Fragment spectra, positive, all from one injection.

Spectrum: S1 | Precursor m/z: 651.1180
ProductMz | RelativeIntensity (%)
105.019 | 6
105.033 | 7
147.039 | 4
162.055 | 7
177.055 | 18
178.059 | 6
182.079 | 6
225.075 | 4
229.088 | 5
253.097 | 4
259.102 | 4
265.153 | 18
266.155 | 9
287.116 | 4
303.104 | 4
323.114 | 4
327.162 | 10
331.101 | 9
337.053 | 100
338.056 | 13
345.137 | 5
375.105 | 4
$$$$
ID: Tentative composition C26H28NaO18+. This scan alone may not settle the call. Observed at 1.2 min.
Fragment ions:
  m/z 105.033 C7H5O+
  m/z 177.055 C10H9O3+
  m/z 225.075 C11H13O5+
  m/z 259.102 C8H19O9+
  m/z 303.104 C11H20NaO8+
  m/z 331.101 C14H19O9+
  m/z 337.053 C13H14NaO9+

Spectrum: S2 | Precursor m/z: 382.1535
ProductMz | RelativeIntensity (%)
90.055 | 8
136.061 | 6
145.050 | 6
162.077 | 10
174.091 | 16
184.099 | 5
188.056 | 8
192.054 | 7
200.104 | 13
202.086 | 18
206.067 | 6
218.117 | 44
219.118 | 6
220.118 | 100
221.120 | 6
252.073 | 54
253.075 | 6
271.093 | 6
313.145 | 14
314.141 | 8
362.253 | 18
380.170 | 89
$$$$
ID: Fragments with one fitting formula: 145.050 C7H5N4+, 90.055 C3H8NO2+. Observed at 1.2 min.

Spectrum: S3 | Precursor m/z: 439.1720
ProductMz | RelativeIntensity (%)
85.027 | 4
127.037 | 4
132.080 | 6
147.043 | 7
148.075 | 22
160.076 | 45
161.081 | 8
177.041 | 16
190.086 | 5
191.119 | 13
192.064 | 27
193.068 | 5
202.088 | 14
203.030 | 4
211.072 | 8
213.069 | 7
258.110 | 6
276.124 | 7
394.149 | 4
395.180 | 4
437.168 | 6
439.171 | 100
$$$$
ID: C20H27N2O9+; most likely C20H26N2O9 as [M+H]+. No structure assigned. Observed at 1.3 min.
Candidates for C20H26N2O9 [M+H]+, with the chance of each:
  CNCCc1c[nH]c2ccc(OC3OC(COC(=O)CC(=O)O)C(O)C(O)C3O)cc12 (in silico), p=12%
  none of these, p=88%
Fragment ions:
  m/z 132.080 C9H10N+
  m/z 147.043 C9H7O2+
  m/z 148.075 C9H10NO+
  m/z 160.076 C10H10NO+
  m/z 190.086 C11H12NO2+
  m/z 192.064 C10H10NO3+
  m/z 203.030 C6H7N2O6+
  m/z 213.069 C17H9+
  m/z 258.110 C12H18O6+•
  m/z 276.124 C18H16N2O+•
  m/z 394.149 C19H24NO8+ (CH3NO lost)
  m/z 395.180 C19H27N2O7+ (CO2 lost)
  m/z 439.171 C20H27N2O9+ (precursor)

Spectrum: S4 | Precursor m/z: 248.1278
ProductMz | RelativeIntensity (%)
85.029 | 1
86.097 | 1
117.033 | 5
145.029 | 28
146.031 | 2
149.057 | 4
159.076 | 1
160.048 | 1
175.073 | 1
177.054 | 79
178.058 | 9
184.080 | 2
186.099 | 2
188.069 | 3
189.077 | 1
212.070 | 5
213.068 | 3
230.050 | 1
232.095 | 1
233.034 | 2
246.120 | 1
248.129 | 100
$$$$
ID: Composition C14H18NO3+; not identified further. This scan alone may not settle the call. Observed at 1.5 min.
Fragment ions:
  m/z 117.033 C8H5O+
  m/z 145.029 C9H5O2+
  m/z 177.054 C10H9O3+ (C4H9N lost)
  m/z 248.129 C14H18NO3+ (precursor)

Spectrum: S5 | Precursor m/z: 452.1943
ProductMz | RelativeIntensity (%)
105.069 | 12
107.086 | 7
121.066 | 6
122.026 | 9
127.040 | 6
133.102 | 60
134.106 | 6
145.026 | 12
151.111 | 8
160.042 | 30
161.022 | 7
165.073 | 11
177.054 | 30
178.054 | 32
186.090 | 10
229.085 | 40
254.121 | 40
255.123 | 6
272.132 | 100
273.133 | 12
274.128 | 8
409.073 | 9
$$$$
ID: Mass differences fit C6H12O6 to 272.132. Fragments with one fitting formula: 133.102 C10H13+, 105.069 C8H9+. Observed at 1.6 min.

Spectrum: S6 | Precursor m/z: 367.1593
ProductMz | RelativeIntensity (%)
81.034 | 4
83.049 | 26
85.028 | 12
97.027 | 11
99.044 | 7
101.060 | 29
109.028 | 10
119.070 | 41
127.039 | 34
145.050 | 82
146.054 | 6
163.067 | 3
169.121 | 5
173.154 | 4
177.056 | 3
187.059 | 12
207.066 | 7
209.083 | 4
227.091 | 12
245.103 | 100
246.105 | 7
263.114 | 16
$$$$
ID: C15H27O10+; most likely C15H26O10 as [M+H]+. No structure assigned. Likely class: Saccharolipids. Observed at 1.7 min.
Fragment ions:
  m/z 83.049 C5H7O+
  m/z 85.028 C4H5O2+
  m/z 97.027 C5H5O2+
  m/z 99.044 C5H7O2+
  m/z 101.060 C5H9O2+
  m/z 109.028 C6H5O2+
  m/z 119.070 C5H11O3+
  m/z 127.039 C6H7O3+
  m/z 145.050 C6H9O4+
  m/z 173.154 C10H21O2+
  m/z 187.059 C8H11O5+

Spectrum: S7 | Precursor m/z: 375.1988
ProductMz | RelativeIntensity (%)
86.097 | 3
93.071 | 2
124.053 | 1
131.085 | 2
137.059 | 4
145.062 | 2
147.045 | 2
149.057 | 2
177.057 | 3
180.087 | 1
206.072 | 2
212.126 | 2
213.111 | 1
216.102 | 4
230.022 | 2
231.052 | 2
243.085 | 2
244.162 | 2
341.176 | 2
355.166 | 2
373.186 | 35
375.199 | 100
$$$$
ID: Tentative composition C16H32NaO8+. Another ion of the same compound would help confirm this. Observed at 1.7 min.

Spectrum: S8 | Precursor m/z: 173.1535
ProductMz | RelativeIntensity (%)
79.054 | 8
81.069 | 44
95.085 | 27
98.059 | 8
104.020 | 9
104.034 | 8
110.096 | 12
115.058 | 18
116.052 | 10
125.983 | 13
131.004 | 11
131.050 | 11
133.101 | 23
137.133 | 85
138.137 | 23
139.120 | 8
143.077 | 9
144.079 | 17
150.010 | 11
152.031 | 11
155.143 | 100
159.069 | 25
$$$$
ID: C10H21O2+; most likely C10H20O2 as [M+H]+. No structure assigned. Observed at 1.7 min.
Candidates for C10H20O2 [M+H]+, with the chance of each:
  Terpin, CC1(O)CCC(C(C)(C)O)CC1, p=25%
  Hydroxycitronellal, CC(CC=O)CCCC(C)(C)O, p=14%
  none of these, p=61%
Fragment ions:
  m/z 79.054 C6H7+ (C4H14O2 lost)
  m/z 81.069 C6H9+ (C4H12O2 lost)
  m/z 95.085 C7H11+ (C3H10O2 lost)
  m/z 137.133 C10H17+ (2 H2O lost)
  m/z 155.143 C10H19O+ (H2O lost)

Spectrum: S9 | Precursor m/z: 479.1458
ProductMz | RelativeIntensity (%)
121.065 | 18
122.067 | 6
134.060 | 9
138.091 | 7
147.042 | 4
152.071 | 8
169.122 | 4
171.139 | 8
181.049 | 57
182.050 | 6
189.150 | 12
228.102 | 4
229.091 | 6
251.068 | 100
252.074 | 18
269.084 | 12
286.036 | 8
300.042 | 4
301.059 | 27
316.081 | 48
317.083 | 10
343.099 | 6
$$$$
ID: Tentative composition C28H24NaO6+. Observed at 1.8 min.
Fragment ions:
  m/z 121.065 C8H9O+
  m/z 147.042 C7H8NaO2+
  m/z 181.049 C9H9O4+
  m/z 251.068 C14H12NaO3+

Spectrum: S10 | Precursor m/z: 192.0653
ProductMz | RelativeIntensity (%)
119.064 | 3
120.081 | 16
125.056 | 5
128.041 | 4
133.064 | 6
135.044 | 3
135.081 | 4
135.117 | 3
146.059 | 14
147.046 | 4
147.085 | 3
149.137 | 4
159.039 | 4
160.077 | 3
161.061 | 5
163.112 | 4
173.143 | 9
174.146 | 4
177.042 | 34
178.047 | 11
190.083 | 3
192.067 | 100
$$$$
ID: Mass differences fit CH2O2 to 146.059. Candidate ion formulas, none certain: C10H10NO3+ 0.90. If right, neutral C10H9NO3, [M+H]+. If C10H10NO3+: main product ions: 146.059 C9H8NO+, 135.044 C8H7O2+, 133.064 C9H9O+, 120.081 C8H10N+. Observed at 1.8 min.

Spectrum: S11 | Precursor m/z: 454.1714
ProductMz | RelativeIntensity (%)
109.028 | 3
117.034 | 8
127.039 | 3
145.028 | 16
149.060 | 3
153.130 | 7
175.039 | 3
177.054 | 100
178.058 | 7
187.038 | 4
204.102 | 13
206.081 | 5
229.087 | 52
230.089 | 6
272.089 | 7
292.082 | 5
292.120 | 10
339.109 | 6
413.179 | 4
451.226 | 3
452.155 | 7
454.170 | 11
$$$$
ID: C21H28NO10+; most likely C21H27NO10 as [M+H]+. No structure assigned. Observed at 1.9 min.
Fragment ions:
  m/z 117.034 C8H5O+
  m/z 145.028 C9H5O2+
  m/z 177.054 C10H9O3+
  m/z 204.102 C12H14NO2+
  m/z 206.081 C11H12NO3+
  m/z 292.082 C14H14NO6+
  m/z 454.170 C21H28NO10+ (precursor)

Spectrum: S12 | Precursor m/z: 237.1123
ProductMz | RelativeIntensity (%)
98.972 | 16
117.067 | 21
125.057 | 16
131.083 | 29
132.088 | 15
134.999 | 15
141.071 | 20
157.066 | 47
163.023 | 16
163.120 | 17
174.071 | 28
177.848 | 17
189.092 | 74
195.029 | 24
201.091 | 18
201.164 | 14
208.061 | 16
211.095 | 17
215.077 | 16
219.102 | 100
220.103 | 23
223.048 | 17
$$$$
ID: Tentative composition C13H17O4+. Some main peaks are unassigned, so the spectrum may be mixed. Observed at 2.2 min.

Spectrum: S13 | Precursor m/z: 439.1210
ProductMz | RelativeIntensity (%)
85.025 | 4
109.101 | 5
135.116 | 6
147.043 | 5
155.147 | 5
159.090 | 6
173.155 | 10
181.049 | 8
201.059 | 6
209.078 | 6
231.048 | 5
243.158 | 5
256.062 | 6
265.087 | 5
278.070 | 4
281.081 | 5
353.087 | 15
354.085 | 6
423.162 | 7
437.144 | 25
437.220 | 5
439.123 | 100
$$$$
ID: Composition C18H24NaO11+; not identified further. This scan alone may not settle the call. Observed at 2.3 min.

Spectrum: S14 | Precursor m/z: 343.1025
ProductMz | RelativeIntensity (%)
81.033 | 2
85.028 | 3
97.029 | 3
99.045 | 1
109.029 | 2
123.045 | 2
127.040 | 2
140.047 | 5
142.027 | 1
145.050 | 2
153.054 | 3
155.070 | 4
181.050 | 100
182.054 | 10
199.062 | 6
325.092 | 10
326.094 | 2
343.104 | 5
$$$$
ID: Tentatively COc1cc(C(=O)OCC2OC(O)C(O)C(O)C2O)cc(OC)c1O or a related isomer (C15H20O10, [M+H-H2O]+). Likely class: Tannins. Observed at 2.3 min.
Candidates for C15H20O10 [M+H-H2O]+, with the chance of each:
  COc1cc(C(=O)OCC2OC(O)C(O)C(O)C2O)cc(OC)c1O, p=58%
  Benzoic acid + 1O, 2MeO, O-Hex, COc1cc(C(=O)OC2OC(CO)C(O)C(O)C2O)cc(OC)c1O, p=5%
  none of these, p=37%
Fragment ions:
  m/z 181.050 C9H9O4+
  m/z 325.092 C15H17O8+ (H2O lost)
  m/z 343.104 C15H19O9+ (precursor)

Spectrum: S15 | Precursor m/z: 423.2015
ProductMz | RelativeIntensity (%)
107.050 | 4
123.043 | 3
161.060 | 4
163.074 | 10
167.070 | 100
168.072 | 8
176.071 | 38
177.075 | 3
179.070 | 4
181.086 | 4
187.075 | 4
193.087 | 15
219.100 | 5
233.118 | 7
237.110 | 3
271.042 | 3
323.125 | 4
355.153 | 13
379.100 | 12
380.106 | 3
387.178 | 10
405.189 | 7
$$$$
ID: Tentatively 5,5'-Dimethoxysecoisolariciresinol, COc1cc(CC(CO)C(CO)Cc2cc(OC)c(O)c(OC)c2)cc(OC)c1O or a related isomer (C22H30O8, [M+H]+). Likely class: Dibenzylbutane lignans. Observed at 2.4 min.
Candidates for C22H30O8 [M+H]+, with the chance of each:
  5,5'-Dimethoxysecoisolariciresinol, COc1cc(CC(CO)C(CO)Cc2cc(OC)c(O)c(OC)c2)cc(OC)c1O, p=36%
  none of these, p=64%
Fragment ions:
  m/z 163.074 C10H11O2+
  m/z 167.070 C9H11O3+
  m/z 187.075 C12H11O2+
  m/z 219.100 C13H15O3+
  m/z 355.153 C21H23O5+ (CH8O3 lost)
  m/z 387.178 C22H27O6+ (2 H2O lost)
  m/z 405.189 C22H29O7+ (H2O lost)

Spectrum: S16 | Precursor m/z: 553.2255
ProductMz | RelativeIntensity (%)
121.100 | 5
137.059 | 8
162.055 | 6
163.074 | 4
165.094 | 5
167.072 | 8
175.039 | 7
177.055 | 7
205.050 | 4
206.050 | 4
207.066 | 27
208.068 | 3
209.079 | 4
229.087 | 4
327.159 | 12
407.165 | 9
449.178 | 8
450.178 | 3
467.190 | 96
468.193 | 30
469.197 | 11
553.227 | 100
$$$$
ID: Composition C25H38NaO12+; not identified further. This scan alone may not settle the call. Observed at 2.4 min.
Fragment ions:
  m/z 137.059 C8H9O2+
  m/z 175.039 C10H7O3+
  m/z 177.055 C10H9O3+
  m/z 207.066 C11H11O4+
  m/z 209.079 C9H14NaO4+
  m/z 407.165 C19H28NaO8+
  m/z 467.190 C23H31O10+ (C2H7NaO2 lost)
  m/z 553.227 C25H38NaO12+ (precursor)

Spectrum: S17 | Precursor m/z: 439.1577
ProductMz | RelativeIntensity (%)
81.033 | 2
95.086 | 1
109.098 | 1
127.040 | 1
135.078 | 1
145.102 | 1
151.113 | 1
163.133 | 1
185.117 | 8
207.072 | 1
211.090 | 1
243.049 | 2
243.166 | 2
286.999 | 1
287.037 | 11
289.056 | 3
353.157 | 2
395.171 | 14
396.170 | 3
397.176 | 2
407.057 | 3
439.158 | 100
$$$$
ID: C19H28NaO10+; most likely C19H28O10 as [M+Na]+. No structure assigned. Observed at 2.4 min.
Fragment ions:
  m/z 81.033 C5H5O+
  m/z 95.086 C7H11+
  m/z 127.040 C6H7O3+
  m/z 135.078 C7H12NaO+
  m/z 145.102 C11H13+
  m/z 163.133 C8H19O3+
  m/z 185.117 C10H17O3+
  m/z 243.049 C10H11O7+
  m/z 286.999 C8H8NaO10+
  m/z 287.037 C9H12NaO9+
  m/z 289.056 C11H13O9+
  m/z 353.157 C16H26NaO7+ (C3H2O3 lost)
  m/z 439.158 C19H28NaO10+ (precursor)

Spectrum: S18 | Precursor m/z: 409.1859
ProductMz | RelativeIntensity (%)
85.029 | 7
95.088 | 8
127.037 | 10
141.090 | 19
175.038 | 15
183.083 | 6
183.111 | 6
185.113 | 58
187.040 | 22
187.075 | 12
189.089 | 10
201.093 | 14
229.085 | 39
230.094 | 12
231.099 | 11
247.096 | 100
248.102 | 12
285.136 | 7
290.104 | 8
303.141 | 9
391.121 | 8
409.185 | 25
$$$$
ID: Tentative composition C21H29O8+. Observed at 2.4 min.
Fragment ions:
  m/z 141.090 C8H13O2+
  m/z 175.038 C10H7O3+
  m/z 187.075 C12H11O2+
  m/z 229.085 C14H13O3+
  m/z 230.094 C14H14O3+•
  m/z 247.096 C14H15O4+
  m/z 409.185 C21H29O8+ (precursor)

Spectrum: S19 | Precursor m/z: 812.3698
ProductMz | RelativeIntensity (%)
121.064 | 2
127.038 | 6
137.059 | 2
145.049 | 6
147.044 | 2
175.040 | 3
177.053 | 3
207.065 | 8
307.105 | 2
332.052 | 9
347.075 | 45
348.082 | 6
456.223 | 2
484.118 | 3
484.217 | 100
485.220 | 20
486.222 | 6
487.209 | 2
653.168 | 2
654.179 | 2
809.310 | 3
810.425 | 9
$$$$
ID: Tentative composition C39H58NO17+. Observed at 2.6 min.
Fragment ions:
  m/z 127.038 C6H7O3+
  m/z 145.049 C6H9O4+
  m/z 207.065 C11H11O4+
  m/z 347.075 C17H15O8+
  m/z 484.217 C23H34NO10+

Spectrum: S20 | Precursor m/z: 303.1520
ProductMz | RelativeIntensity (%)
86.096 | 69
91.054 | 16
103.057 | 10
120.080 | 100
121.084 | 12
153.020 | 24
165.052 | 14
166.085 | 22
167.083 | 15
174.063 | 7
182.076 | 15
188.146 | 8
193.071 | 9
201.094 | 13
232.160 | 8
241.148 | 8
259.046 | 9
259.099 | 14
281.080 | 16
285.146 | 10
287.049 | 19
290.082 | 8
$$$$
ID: Fragments with one fitting formula: 120.080 C8H10N+, 91.054 C7H7+, 86.096 C5H12N+. Candidate ion formulas, none certain: C17H23N2OS+ 0.09. Observed at 2.6 min.

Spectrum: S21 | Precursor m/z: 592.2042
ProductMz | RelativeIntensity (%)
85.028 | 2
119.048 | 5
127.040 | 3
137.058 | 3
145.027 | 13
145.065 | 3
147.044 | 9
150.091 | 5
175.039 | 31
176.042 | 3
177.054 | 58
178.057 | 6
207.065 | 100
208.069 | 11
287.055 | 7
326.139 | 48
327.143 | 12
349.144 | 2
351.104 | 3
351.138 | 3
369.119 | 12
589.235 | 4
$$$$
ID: Tentative composition C28H34NO13+. Observed at 2.6 min.
Fragment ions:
  m/z 119.048 C8H7O+
  m/z 145.027 C9H5O2+
  m/z 147.044 C9H7O2+
  m/z 150.091 C9H12NO+
  m/z 175.039 C10H7O3+
  m/z 177.054 C10H9O3+
  m/z 207.065 C11H11O4+
  m/z 287.055 C15H11O6+
  m/z 326.139 C19H20NO4+
  m/z 369.119 C20H19NO6+•

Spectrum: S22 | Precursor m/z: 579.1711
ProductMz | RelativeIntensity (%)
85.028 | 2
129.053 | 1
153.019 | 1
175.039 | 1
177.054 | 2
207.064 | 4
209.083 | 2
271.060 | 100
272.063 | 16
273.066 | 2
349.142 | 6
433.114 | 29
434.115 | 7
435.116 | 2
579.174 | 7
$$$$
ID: Tentatively Isorhoifolin, CC1OC(OCC2OC(Oc3cc(O)c4c(=O)cc(-c5ccc(O)cc5)oc4c3)C(O)C(O)C2O)C(O)C(O)C1O or a related isomer (C27H30O14, [M+H]+). Observed at 2.7 min.
Candidates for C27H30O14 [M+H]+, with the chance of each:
  Isorhoifolin, CC1OC(OCC2OC(Oc3cc(O)c4c(=O)cc(-c5ccc(O)cc5)oc4c3)C(O)C(O)C2O)C(O)C(O)C1O, p=68%
  none of these, p=32%
Fragment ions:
  m/z 271.060 C15H11O5+
  m/z 349.142 C22H21O4+
  m/z 433.114 C21H21O10+
  m/z 579.174 C27H31O14+ (precursor)

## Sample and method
Organism: Citrus sinensis
Mass spectrometer: maXis 4G
Preparation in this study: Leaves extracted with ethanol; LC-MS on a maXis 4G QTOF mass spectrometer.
Extract: ethanol
Method: maXis 4G LC-MS
Material: leaf
Project: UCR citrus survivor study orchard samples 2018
